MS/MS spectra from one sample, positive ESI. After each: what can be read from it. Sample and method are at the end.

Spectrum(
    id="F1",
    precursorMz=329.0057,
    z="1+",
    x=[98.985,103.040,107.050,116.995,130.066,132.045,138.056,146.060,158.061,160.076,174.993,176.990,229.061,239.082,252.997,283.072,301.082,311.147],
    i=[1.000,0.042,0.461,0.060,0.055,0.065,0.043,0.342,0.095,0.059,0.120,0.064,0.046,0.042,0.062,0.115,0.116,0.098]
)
Small ions: 107.050 C7H7O+. Eluted at 6.2 min.

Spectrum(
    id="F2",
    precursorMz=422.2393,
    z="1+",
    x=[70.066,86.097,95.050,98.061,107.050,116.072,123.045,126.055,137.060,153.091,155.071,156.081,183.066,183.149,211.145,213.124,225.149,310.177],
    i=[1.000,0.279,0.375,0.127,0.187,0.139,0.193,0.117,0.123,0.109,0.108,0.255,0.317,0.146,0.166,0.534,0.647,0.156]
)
Small ions: 156.081 C11H10N+, 155.071 C8H11O3+, 126.055 C6H8NO2+, 123.045 C7H7O2+, 116.072 C5H10NO2+, 107.050 C7H7O+, 98.061 C5H8NO+, 95.050 C6H7O+, 86.097 C5H12N+. Eluted at 6.2 min.

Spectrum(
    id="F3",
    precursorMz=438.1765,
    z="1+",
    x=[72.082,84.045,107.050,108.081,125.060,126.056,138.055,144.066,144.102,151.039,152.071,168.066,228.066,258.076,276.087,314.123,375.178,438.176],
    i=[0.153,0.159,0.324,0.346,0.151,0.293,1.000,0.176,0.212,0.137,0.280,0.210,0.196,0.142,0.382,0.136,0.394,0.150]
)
Ion formula probably C21H28NO9+. A better scan would help confirm this. Confidence 0.81. Eluted at 6.2 min.
Peak formulas, by exact mass: 72.082 C4H10N+ | 84.045 C4H6NO+ | 107.050 C7H7O+ | 108.081 C7H10N+ | 125.060 C7H9O2+ | 126.056 C6H8NO2+ | 138.055 C7H8NO2+ | 144.066 C6H10NO3+ | 144.102 C7H14NO2+ | 151.039 C8H7O3+ | 152.071 C8H10NO2+ | 168.066 C8H10NO3+ | 276.087 C14H14NO5+ | 438.176 C21H28NO9+ (precursor)

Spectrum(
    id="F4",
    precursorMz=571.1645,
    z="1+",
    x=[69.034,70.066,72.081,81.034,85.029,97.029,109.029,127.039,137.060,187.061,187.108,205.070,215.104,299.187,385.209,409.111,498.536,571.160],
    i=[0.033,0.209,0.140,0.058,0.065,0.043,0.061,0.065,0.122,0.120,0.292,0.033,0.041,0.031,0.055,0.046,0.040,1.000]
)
Small ions: 127.039 C6H7O3+, 109.029 C6H5O2+, 97.029 C5H5O2+, 85.029 C4H5O2+, 81.034 C5H5O+, 72.081 C4H10N+, 69.034 C4H5O+. Eluted at 6.2 min.

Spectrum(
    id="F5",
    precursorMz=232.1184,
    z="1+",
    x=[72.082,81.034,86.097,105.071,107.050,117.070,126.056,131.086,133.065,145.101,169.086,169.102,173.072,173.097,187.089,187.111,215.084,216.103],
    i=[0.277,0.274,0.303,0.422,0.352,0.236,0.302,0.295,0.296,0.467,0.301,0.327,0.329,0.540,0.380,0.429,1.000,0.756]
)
Ion formula probably C10H18NO5+. This ion alone may not settle the call. Much of the strong signal is not assigned to this ion. Eluted at 6.2 min.

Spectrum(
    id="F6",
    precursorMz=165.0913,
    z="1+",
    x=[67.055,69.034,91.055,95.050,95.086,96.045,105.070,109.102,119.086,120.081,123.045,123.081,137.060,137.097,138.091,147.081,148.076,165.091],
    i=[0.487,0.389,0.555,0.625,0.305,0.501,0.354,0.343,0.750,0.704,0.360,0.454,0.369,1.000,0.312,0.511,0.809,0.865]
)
Neutral losses: H2O to 147.081, CO to 137.097, C2H2O to 123.081, CH2O2 to 119.086. Small ions: 147.081 C10H11O+, 137.097 C9H13O+, 137.060 C8H9O2+, 123.081 C8H11O+, 123.045 C7H7O2+, 120.081 C8H10N+, 119.086 C9H11+, 109.102 C8H13+, 105.070 C8H9+, 96.045 C5H6NO+, 95.086 C7H11+, 95.050 C6H7O+, 91.055 C7H7+, 69.034 C4H5O+. Eluted at 6.2 min.

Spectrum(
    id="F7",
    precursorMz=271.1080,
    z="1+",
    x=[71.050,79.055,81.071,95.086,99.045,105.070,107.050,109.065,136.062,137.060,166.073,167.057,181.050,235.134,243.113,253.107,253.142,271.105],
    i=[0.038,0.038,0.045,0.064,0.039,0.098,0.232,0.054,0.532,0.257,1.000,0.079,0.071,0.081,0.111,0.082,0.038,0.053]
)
Composition C15H15N2O3+; not identified further. This ion alone may not settle the call. Eluted at 6.2 min.

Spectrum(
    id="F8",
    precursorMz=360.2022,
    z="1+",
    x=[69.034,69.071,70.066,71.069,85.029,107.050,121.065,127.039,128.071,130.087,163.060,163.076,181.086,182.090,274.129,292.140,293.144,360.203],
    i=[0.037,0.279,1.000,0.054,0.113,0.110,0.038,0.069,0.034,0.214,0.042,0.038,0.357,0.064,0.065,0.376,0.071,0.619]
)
C17H30NO7+; most likely C17H29NO7 as [M+H]+. No structure assigned. Confidence 0.77. Eluted at 6.2 min.
Peak formulas, by exact mass: 69.071 C5H9+ | 70.066 C4H8N+ | 85.029 C4H5O2+ | 107.050 C7H7O+ | 127.039 C6H7O3+ | 130.087 C6H12NO2+ | 163.060 C6H11O5+ | 181.086 C10H13O3+ | 292.140 C12H22NO7+ | 360.203 C17H30NO7+ (precursor)

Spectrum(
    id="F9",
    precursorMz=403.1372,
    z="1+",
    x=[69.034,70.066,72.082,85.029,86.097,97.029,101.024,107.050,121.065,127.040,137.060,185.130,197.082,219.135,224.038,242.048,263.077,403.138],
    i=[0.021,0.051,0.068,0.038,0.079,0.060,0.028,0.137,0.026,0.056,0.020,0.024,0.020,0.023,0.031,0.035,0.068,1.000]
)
Small ions: 127.040 C6H7O3+, 121.065 C8H9O+, 107.050 C7H7O+, 101.024 C4H5O3+, 97.029 C5H5O2+, 86.097 C5H12N+, 85.029 C4H5O2+, 72.082 C4H10N+. Eluted at 6.2 min.

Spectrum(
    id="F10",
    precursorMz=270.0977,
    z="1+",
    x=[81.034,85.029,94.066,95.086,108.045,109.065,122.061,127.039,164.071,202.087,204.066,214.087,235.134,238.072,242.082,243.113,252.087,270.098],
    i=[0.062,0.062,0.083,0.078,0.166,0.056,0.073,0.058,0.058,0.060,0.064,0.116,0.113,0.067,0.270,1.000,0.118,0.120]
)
Neutral losses: H2O to 252.087, C6H10O5 to 108.045. Small ions: 127.039 C6H7O3+, 122.061 C7H8NO+, 109.065 C7H9O+, 108.045 C6H6NO+, 95.086 C7H11+, 94.066 C6H8N+, 85.029 C4H5O2+, 81.034 C5H5O+. Eluted at 6.2 min.

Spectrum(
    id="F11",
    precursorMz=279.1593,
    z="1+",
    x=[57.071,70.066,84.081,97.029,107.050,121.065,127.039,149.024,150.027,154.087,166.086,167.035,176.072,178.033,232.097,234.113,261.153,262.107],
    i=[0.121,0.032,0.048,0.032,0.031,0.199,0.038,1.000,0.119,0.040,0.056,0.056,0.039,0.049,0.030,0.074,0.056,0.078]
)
C16H23O4+; most likely C16H22O4 as [M+H]+. No structure assigned. Class: Benzene and substituted derivatives. Confidence 0.90. Eluted at 6.2 min.
Chance of each structure for C16H22O4 [M+H]+: Octyl hydrogen phthalate, CCCCCCCCOC(=O)c1ccccc1C(=O)O: 0.20 | Dibutyl phthalate, CCCCOC(=O)c1ccccc1C(=O)OCCCC: 0.07 | Diisobutyl phthalate, CC(C)COC(=O)c1ccccc1C(=O)OCC(C)C: 0.05 | other: 0.68
Peak formulas, by exact mass: 57.071 C4H9+ | 121.065 C8H9O+ | 149.024 C8H5O3+ | 167.035 C8H7O4+

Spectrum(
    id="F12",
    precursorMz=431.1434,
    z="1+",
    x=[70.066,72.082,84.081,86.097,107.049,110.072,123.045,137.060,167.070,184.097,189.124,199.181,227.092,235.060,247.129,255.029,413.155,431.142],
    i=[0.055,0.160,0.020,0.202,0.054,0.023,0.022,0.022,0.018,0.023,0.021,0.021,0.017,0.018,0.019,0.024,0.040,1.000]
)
Small ions: 123.045 C7H7O2+, 110.072 C5H8N3+, 107.049 C7H7O+, 86.097 C5H12N+, 84.081 C5H10N+, 72.082 C4H10N+, 70.066 C4H8N+. Eluted at 6.2 min.

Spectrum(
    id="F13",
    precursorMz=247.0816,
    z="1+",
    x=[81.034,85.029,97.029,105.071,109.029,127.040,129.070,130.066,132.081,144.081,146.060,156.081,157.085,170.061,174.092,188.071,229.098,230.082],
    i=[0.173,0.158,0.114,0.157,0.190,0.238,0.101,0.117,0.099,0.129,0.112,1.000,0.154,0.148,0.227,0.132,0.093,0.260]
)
Composition C10H15O7+; not identified further. A better scan would help confirm this. Much of the strong signal is not assigned to this ion. Eluted at 6.2 min.

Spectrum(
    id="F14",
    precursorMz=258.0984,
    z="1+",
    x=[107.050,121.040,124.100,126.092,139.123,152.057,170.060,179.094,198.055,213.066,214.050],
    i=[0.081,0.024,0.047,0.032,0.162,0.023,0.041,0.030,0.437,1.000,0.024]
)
Small ions: 107.050 C7H7O+. Eluted at 6.2 min.

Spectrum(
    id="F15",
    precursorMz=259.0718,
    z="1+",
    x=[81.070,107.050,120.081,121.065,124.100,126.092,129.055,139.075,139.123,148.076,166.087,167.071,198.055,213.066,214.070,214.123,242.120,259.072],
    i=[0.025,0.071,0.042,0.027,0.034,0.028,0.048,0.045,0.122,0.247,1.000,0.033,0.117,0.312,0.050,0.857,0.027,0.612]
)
Neutral losses: CH2O2 to 213.066. Small ions: 148.076 C9H10NO+, 107.050 C7H7O+. Eluted at 6.2 min.

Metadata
Organism: Cyrtopodium glutiniferum
Acquired on: Q Exactive Plus
Preparation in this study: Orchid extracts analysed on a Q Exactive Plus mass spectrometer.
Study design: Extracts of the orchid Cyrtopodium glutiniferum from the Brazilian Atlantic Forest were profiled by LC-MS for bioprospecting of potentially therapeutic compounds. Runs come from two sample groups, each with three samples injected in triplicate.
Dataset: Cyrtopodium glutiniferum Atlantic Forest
